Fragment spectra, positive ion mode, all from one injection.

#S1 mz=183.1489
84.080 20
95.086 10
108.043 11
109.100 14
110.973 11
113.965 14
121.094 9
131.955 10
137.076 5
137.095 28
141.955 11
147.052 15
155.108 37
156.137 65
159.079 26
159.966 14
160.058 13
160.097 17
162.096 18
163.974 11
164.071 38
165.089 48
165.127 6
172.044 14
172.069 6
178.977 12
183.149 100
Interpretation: Composition C10H19N2O+; not identified further. This scan alone may not settle the call. Much of the strong signal is not assigned to this ion. Observed at 188 s.

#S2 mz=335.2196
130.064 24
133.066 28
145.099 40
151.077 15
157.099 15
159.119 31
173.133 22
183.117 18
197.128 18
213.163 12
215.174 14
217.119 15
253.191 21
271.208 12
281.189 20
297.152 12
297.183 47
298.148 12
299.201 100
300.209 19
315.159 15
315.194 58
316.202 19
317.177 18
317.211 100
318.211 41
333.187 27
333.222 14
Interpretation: Composition C20H31O4+; not identified further. This scan alone may not settle the call. Observed at 190 s.

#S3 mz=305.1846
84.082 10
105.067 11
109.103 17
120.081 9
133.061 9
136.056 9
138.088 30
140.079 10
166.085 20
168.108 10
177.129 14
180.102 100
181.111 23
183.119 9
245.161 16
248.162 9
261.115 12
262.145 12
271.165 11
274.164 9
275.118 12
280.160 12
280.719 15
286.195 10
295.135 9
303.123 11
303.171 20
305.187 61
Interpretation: Best ion formula, uncertain: C17H25N2O3+. This scan alone may not settle the call. Observed at 191 s.

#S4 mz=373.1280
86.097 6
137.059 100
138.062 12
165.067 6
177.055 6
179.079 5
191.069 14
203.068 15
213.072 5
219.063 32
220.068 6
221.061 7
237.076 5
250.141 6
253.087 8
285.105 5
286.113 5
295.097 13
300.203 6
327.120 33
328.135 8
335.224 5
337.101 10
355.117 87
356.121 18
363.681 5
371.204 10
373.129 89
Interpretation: Ion C20H21O7+, likely [M+H]+ of C20H20O7; structure open. This scan alone may not settle the call. Estimated probability 0.76. Observed at 191 s.
Chance of each structure for C20H20O7 [M+H]+: COc1cc(O)cc(C2OC(=O)C3C(c4cc(O)cc(OC)c4)OCC23)c1 (0.15); COc1cc(C2OC(=O)C3C(c4ccc(O)c(OC)c4)OCC23)ccc1O (0.10); none of these (0.75)
Annotated peaks: m/z 373.129 precursor; m/z 355.117 C20H19O6+ loss of H2O; m/z 295.097 C18H15O4+ loss of C2H6O3; m/z 253.087 C16H13O3+ loss of C4H8O4; m/z 237.076 C12H13O5+ loss of C8H8O2; m/z 221.061 C15H9O2+ loss of C5H12O5; m/z 191.069 C11H11O3+ loss of C9H10O4; m/z 177.055 C10H9O3+ loss of C10H12O4; m/z 137.059 C8H9O2+

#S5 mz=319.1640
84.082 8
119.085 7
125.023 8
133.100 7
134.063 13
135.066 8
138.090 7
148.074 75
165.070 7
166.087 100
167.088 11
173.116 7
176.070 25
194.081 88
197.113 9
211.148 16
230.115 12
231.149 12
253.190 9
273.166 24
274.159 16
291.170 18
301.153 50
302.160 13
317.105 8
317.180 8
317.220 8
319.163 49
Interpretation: Ion C17H23N2O4+, likely [M+H]+ of C17H22N2O4; structure open. This scan alone may not settle the call. Estimated probability 0.77. Observed at 194 s.
Chance of each structure for C17H22N2O4 [M+H]+: CCc1c(Cc2[nH]c(C(=O)O)c(C)c2CC)[nH]c(C(=O)O)c1C (0.10); none of these (0.90)
Annotated peaks: m/z 319.163 precursor; m/z 301.153 C17H21N2O3+ loss of H2O; m/z 291.170 C16H23N2O3+ loss of CO; m/z 231.149 C14H19N2O+ loss of C3H4O3; m/z 211.148 C16H19+ loss of CH4N2O4; m/z 194.081 C10H12NO3+ loss of C7H11NO; m/z 176.070 C10H10NO2+ loss of C7H13NO2; m/z 166.087 C9H12NO2+ loss of C8H11NO2; m/z 165.070 C13H9+ loss of C4H14N2O4; m/z 135.066 C5H11O4+ loss of C12H12N2; m/z 133.100 C10H13+ loss of C7H10N2O4; m/z 125.023 C6H5O3+ loss of C11H18N2O; m/z 119.085 C9H11+

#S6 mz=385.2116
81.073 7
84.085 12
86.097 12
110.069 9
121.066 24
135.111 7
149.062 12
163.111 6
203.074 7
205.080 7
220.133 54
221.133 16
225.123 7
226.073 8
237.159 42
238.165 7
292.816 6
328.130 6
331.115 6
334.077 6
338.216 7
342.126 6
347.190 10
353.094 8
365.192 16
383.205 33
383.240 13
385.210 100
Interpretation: Best ion formula, uncertain: C22H29N2O4+. Observed at 195 s.

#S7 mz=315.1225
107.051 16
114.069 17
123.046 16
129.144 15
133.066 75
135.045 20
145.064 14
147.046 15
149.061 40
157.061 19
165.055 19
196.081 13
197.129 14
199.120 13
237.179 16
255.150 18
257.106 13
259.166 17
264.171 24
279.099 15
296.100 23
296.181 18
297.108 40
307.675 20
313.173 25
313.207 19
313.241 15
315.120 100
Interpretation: Small ions: 157.061 C6H9N2O3+. Observed at 196 s.

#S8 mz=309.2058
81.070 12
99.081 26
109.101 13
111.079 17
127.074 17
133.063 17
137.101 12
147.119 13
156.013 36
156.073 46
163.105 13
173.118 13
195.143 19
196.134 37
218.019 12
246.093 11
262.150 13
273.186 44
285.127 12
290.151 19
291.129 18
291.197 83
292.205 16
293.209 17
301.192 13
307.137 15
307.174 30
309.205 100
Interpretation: Best ion formula, uncertain: C18H29O4+. Much of the strong signal is not assigned to this ion. Observed at 196 s.

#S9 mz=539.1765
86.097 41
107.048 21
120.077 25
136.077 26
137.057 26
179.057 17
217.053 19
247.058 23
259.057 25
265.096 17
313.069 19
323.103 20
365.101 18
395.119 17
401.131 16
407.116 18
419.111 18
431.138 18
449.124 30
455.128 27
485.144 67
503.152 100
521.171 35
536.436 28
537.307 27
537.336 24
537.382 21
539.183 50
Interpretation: Losses from the precursor: 3 H2O to 485.144. Small ions: 86.097 C5H12N+. Often a marker: 86.097 (leucine or isoleucine immonium); isomers are possible. Observed at 198 s.

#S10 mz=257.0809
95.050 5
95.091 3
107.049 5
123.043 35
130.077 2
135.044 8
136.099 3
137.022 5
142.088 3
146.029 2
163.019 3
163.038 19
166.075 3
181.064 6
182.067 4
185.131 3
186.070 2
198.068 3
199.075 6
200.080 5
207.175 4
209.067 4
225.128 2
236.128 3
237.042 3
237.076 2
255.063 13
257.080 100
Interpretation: Tentatively Dihydrodaidzein, O=C1c2ccc(O)cc2OCC1c1ccc(O)cc1 or a related isomer (C15H12O4, [M+H]+). Estimated probability 0.58. Observed at 199 s.
Chance of each structure for C15H12O4 [M+H]+: Dihydrodaidzein, O=C1c2ccc(O)cc2OCC1c1ccc(O)cc1 (0.41); Demethyl medicarpin, Oc1ccc2c(c1)OC1c3ccc(O)cc3OCC21 (0.09); 6-hydroxy-3-(4-hydroxyphenyl)-2,3-dihydrochromen-4-one, O=C1c2cc(O)ccc2OCC1c1ccc(O)cc1 (0.09); none of these (0.41)
Annotated peaks: m/z 257.080 precursor; m/z 199.075 C13H11O2+ loss of C2H2O2; m/z 181.064 C13H9O+ loss of C2H4O3; m/z 163.038 C9H7O3+ loss of C6H6O; m/z 135.044 C8H7O2+ loss of C7H6O2; m/z 123.043 C7H7O2+ loss of C8H6O2; m/z 107.049 C7H7O+ loss of C8H6O3; m/z 95.050 C6H7O+ loss of C9H6O3

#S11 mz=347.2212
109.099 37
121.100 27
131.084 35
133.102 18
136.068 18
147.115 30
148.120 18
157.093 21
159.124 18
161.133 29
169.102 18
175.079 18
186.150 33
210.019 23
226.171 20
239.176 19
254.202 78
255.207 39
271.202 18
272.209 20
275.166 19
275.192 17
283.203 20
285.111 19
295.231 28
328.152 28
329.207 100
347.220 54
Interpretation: Small ions: 169.102 C13H13+, 161.133 C12H17+, 159.124 C6H15N4O+, 133.102 C10H13+. Observed at 199 s.

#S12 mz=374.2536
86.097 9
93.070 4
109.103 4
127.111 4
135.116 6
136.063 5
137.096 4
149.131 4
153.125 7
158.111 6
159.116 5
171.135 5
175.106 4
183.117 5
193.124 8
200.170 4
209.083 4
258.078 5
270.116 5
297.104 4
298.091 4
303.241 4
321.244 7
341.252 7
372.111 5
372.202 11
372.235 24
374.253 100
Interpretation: Small ions: 135.116 C10H15+, 93.070 C7H9+, 86.097 C5H12N+. Often a marker: 86.097 (leucine or isoleucine immonium); isomers are possible. Observed at 200 s.

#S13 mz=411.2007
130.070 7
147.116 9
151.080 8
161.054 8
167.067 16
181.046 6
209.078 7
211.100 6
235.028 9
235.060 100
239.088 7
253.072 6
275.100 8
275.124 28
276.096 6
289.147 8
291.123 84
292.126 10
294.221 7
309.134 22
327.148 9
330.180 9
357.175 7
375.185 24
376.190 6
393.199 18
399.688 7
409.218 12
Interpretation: Best ion formula, uncertain: C21H31O8+. Estimated probability 0.63. Observed at 203 s.
Annotated peaks: m/z 309.134 C16H21O6+ loss of C5H10O2; m/z 291.123 C16H19O5+ loss of C5H12O3; m/z 235.060 C12H11O5+ loss of C9H20O3

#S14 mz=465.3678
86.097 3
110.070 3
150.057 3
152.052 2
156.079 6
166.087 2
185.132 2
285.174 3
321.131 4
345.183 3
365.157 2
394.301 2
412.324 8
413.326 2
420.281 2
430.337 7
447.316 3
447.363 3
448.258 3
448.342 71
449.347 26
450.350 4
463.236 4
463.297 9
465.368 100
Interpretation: Best ion formula, uncertain: C27H49N2O4+. This scan alone may not settle the call. Estimated probability 0.78. Observed at 204 s.
Annotated peaks: m/z 465.368 precursor; m/z 448.342 C27H46NO4+ loss of NH3; m/z 86.097 C5H12N+

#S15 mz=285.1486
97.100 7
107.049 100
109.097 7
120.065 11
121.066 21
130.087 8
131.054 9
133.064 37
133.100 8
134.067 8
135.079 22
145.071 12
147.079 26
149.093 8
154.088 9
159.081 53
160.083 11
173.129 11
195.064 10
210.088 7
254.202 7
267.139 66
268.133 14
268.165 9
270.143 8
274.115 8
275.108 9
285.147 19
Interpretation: Composition C18H21O3+; not identified further. Estimated probability 1.00. Observed at 206 s.
Chance of each structure: Enterodiol, OCC(Cc1cccc(O)c1)C(CO)Cc1cccc(O)c1 as [M+H-H2O]+ (0.30); Oc1cccc(CC2COCC2Cc2cccc(O)c2)c1 as [M+H]+ (0.05); none of these (0.65)
Annotated peaks: m/z 285.147 precursor; m/z 267.139 C18H19O2+ loss of H2O; m/z 159.081 C11H11O+ loss of C7H10O2; m/z 133.100 C10H13+ loss of C8H8O3; m/z 133.064 C9H9O+ loss of C9H12O2; m/z 121.066 C8H9O+ loss of C10H12O2; m/z 107.049 C7H7O+ loss of C11H14O2

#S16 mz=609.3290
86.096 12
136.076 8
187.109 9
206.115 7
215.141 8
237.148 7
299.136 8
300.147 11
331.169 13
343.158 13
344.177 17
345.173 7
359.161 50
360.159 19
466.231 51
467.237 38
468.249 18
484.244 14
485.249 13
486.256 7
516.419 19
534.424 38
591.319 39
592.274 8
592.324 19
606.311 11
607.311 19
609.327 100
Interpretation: Ion C33H45N4O7+, likely [M+H]+ of C33H44N4O7; structure open. Likely class: Tetrapyrroles and derivatives. This scan alone may not settle the call. Estimated probability 0.86. Observed at 206 s.
Annotated peaks: m/z 609.327 precursor; m/z 591.319 C33H43N4O6+ loss of H2O; m/z 484.244 C26H34N3O6+ loss of C7H11NO; m/z 468.249 C26H34N3O5+ loss of C7H11NO2; m/z 360.159 C23H22NO3+; m/z 359.161 C19H23N2O5+; m/z 343.158 C23H21NO2+•; m/z 331.169 C23H23O2+; m/z 300.147 C17H20N2O3+•; m/z 299.136 C12H19N4O5+; m/z 237.148 C14H21O3+; m/z 215.141 C13H17N3+•; m/z 136.076 C8H10NO+; m/z 86.096 C5H12N+

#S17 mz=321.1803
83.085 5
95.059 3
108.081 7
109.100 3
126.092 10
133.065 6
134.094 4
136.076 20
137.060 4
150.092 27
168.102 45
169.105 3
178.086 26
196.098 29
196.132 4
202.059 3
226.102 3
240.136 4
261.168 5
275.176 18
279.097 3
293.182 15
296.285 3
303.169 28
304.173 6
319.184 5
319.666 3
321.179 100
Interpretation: Losses from the precursor: H2O to 303.169, CH2O2 to 275.176. Small ions: 168.102 C9H14NO2+, 150.092 C9H12NO+, 136.076 C8H10NO+, 126.092 C7H12NO+, 109.100 C8H13+, 108.081 C7H10N+, 83.085 C6H11+. Often a marker: 136.076 (tyrosine immonium); isomers are possible. Observed at 207 s.

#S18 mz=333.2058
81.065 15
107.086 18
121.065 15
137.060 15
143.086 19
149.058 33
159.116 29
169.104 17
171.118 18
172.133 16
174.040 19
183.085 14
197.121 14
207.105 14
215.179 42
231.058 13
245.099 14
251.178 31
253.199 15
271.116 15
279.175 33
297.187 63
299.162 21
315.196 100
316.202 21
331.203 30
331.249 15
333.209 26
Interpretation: Ion C20H29O4+, likely [M+H]+ of C20H28O4; structure open. Observed at 207 s.

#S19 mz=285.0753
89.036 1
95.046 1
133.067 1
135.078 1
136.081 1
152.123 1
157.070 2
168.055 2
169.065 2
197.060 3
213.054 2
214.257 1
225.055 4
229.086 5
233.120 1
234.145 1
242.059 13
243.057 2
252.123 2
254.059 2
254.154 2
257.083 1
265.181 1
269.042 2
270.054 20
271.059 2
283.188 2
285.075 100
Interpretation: Ion C16H13O5+, likely [M+H]+ of C16H12O5; structure open. Observed at 208 s.

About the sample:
Acquired on: maXis
Study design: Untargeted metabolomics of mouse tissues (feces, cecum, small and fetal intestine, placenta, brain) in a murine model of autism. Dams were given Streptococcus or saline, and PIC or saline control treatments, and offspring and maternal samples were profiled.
Run type: pooled QC
Project: CalTech murine model autism study
Keywords: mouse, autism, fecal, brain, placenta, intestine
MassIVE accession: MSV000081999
